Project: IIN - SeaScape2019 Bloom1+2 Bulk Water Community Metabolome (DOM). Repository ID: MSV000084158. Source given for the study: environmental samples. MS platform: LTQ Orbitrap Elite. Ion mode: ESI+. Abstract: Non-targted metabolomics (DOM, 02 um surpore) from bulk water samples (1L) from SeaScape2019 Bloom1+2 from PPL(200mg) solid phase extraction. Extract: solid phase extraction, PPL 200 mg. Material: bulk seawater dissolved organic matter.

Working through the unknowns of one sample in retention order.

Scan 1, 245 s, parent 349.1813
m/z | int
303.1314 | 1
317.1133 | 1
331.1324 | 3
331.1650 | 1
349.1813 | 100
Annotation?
Composition C14H30NaO8+; not identified further. This ion alone may not settle the call.

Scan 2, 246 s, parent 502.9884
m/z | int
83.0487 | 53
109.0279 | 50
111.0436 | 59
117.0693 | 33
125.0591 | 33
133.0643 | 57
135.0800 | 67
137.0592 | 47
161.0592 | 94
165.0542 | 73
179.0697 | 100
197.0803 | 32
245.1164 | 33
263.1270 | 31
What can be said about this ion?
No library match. No formula scored well. Low-mass fragments fit 137.0592 C8H9O2+, 135.0800 C9H11O+, 125.0591 C7H9O2+, 117.0693 C9H9+, 111.0436 C6H7O2+, 109.0279 C6H5O2+, 83.0487 C5H7O+.

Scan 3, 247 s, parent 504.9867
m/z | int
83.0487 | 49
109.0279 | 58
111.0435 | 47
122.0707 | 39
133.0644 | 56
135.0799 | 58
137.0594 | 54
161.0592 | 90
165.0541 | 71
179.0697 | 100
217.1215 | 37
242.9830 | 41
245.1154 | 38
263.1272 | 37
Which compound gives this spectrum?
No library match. No formula scored well. Low-mass fragments fit 137.0594 C8H9O2+, 135.0799 C9H11O+, 122.0707 C6H8N3+, 111.0435 C6H7O2+, 109.0279 C6H5O2+, 83.0487 C5H7O+.

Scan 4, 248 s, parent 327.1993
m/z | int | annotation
87.0437 | 4 | C4H7O2+
89.0592 | 100 | C4H9O2+
107.0698 | 9 | C4H11O3+
123.0792 | 4 | 
133.0855 | 91 | C6H13O3+
151.0964 | 4 | 
167.0922 | 27 | 
177.1116 | 16 | C8H17O4+
182.0489 | 23 | 
200.1055 | 5 | 
208.0280 | 29 | 
248.1259 | 13 | 
309.1438 | 7 | 
327.1992 | 19 | C14H31O8+ precursor
Annotation?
[M+H]+ of C14H30O8; best candidate, uncertain: heptaethylene glycol, OCCOCCOCCOCCOCCOCCOCCO. This scan alone may not settle the call. (p = 0.57).
Possible structures for C14H30O8 [M+H]+ (probability): heptaethylene glycol, OCCOCCOCCOCCOCCOCCOCCO (0.57) | not listed (0.43)

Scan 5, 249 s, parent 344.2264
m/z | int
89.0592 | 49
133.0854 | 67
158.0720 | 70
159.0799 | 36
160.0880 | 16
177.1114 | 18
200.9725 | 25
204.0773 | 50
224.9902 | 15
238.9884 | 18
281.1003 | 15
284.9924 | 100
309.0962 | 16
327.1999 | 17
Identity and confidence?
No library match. No formula scored well. Precursor loses NH3 to 327.1999. Low-mass fragments fit 133.0854 C6H13O3+, 89.0592 C4H9O2+. Commonly read as 133.0854 (polyethylene glycol unit), 89.0592 (polyethylene glycol unit), though other structures fit.

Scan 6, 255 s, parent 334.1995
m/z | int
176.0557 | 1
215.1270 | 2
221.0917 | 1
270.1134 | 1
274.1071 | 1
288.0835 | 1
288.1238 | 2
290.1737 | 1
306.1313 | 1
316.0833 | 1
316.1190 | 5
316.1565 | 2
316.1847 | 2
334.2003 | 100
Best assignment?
Ion formula probably C19H28NO4+.

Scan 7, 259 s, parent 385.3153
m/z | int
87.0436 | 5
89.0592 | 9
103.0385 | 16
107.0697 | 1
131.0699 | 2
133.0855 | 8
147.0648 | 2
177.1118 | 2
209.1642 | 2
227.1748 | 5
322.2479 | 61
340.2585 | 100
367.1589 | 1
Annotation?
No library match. Tentative formulas, best first: C20H41N4O3+ 0.78. Top candidate: [M+H]+ of C20H40N4O3. If C20H41N4O3+: fragment formulas: 340.2585 C18H34N3O3+, 322.2479 C18H32N3O2+, 227.1748 C12H23N2O2+, 103.0385 C4H7O3+, 87.0436 C4H7O2+. Precursor loses C2H7N to 340.2585.

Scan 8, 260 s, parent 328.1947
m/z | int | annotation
87.0434 | 4 | C4H7O2+
89.0591 | 24 | C4H9O2+ from *CCOCCO
117.0540 | 100 | C5H9O3+
131.0699 | 3 | 
133.0853 | 22 | C6H13O3+ from *CCOCCOCCO
161.0802 | 10 | C7H13O4+
167.0925 | 4 | 
168.0957 | 4 | 
177.1113 | 7 | C8H17O4+ from *CCOCCOCCOCCO
264.1207 | 4 | 
292.1165 | 4 | 
310.1275 | 9 | 
310.1996 | 7 | 
311.1702 | 6 | 
Annotation?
Likely COC(=O)COCCOCCOCCOCCOCCO (C13H26O8, [M+NH4]+). (p = 0.71).
Possible structures for C13H26O8 [M+NH4]+ (probability): COC(=O)COCCOCCOCCOCCOCCO (0.71) | not listed (0.29)

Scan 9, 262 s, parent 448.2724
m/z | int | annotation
73.0280 | 4 | 
87.0436 | 100 | C4H7O2+
89.0592 | 19 | C4H9O2+
95.0486 | 3 | 
113.0592 | 18 | C6H9O2+
117.0906 | 3 | 
122.0709 | 2 | 
131.0698 | 26 | C6H11O3+
133.0854 | 19 | C6H13O3+
157.0855 | 6 | C8H13O3+
175.0959 | 6 | C8H15O4+
177.1116 | 6 | C8H17O4+
201.1110 | 4 | 
219.1216 | 4 | 
Annotation?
Ion formula probably C18H42NO11+. (p = 0.66)

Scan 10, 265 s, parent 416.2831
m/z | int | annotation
87.0434 | 4 | 
89.0592 | 73 | C4H9O2+
103.0385 | 17 | C4H7O3+
107.0698 | 8 | C4H11O3+
131.0701 | 4 | 
133.0854 | 100 | C6H13O3+
147.0646 | 4 | 
177.1116 | 33 | C8H17O4+
221.1384 | 4 | C10H21O5+
239.1477 | 4 | 
283.1730 | 5 | 
327.2015 | 6 | 
335.1121 | 3 | 
371.2265 | 19 | C16H35O9+ (C2H7N lost)
What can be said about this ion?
Ion C18H42NO9+, likely [M+NH4]+ of C18H38O9; structure open. (p = 0.82).
Possible structures for C18H38O9 [M+NH4]+ (probability): 3,6,9,12,15,18,21,24-octaoxahexacosan-1-ol, CCOCCOCCOCCOCCOCCOCCOCCOCCO (0.41) | not listed (0.59)

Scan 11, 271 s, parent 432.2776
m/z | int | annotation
87.0436 | 6 | C4H7O2+
89.0592 | 90 | C4H9O2+ from *CCOCCO
107.0698 | 9 | C4H11O3+ from *OCCOCCO
122.0707 | 3 | 
131.0697 | 3 | 
133.0855 | 100 | C6H13O3+ from *CCOCCOCCO
151.0964 | 2 | 
177.1116 | 26 | C8H17O4+ from *CCOCCOCCOCCO
221.1379 | 3 | 
283.1739 | 2 | 
351.1058 | 2 | 
371.2232 | 3 | 
414.1625 | 2 | 
415.2523 | 4 | 
What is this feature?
Likely Nonaethylene glycol, OCCOCCOCCOCCOCCOCCOCCOCCOCCO (C18H38O10, [M+NH4]+). (p = 0.87).
Possible structures for C18H38O10 [M+NH4]+ (probability): Nonaethylene glycol, OCCOCCOCCOCCOCCOCCOCCOCCOCCO (0.87) | not listed (0.13)

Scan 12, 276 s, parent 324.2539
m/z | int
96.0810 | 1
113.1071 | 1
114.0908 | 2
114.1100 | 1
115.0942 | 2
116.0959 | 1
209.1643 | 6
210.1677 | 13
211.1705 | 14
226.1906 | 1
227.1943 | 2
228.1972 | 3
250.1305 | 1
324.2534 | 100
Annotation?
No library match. No formula scored well. Low-mass fragments fit 114.0908 C6H12NO+, 113.1071 C6H13N2+.

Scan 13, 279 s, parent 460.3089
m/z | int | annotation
87.0436 | 4 | C4H7O2+
89.0592 | 71 | C4H9O2+
107.0696 | 8 | C4H11O3+
122.0708 | 2 | 
131.0696 | 4 | C6H11O3+
133.0854 | 100 | C6H13O3+
177.1116 | 30 | C8H17O4+
221.1378 | 3 | 
239.1479 | 2 | 
283.1755 | 2 | 
327.2007 | 2 | 
371.2248 | 3 | 
379.1380 | 2 | 
415.2528 | 10 | C18H39O10+ (C2H7N lost)
What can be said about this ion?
[M+NH4]+ of C20H42O10; best candidate, uncertain: PEG-10EO, CCOCCOCCOCCOCCOCCOCCOCCOCCOCCO. (p = 0.53).
Possible structures for C20H42O10 [M+NH4]+ (probability): PEG-10EO, CCOCCOCCOCCOCCOCCOCCOCCOCCOCCO (0.53) | not listed (0.47)

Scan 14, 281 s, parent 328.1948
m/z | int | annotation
59.0488 | 3 | 
87.0435 | 2 | 
89.0593 | 21 | C4H9O2+ from *CCOCCO
103.0385 | 4 | 
103.0749 | 4 | C5H11O2+
107.0700 | 2 | 
117.0542 | 100 | C5H9O3+
131.0699 | 2 | 
133.0855 | 20 | C6H13O3+ from *CCOCCOCCO
147.1011 | 2 | 
161.0804 | 10 | C7H13O4+
177.1118 | 7 | C8H17O4+ from *CCOCCOCCOCCO
310.1287 | 3 | 
311.1694 | 6 | C13H27O8+ (NH3 lost)
What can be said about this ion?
Likely COC(=O)COCCOCCOCCOCCOCCO (C13H26O8, [M+NH4]+). (p = 0.73).
Possible structures for C13H26O8 [M+NH4]+ (probability): COC(=O)COCCOCCOCCOCCOCCO (0.73) | not listed (0.27)

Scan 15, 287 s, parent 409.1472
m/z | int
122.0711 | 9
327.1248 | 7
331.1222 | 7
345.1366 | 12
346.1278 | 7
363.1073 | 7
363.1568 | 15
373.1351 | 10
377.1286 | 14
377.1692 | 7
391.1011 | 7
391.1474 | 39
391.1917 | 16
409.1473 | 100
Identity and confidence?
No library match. No formula scored well. Precursor loses C2H6O to 363.1073. Low-mass fragments fit 122.0711 C6H8N3+.
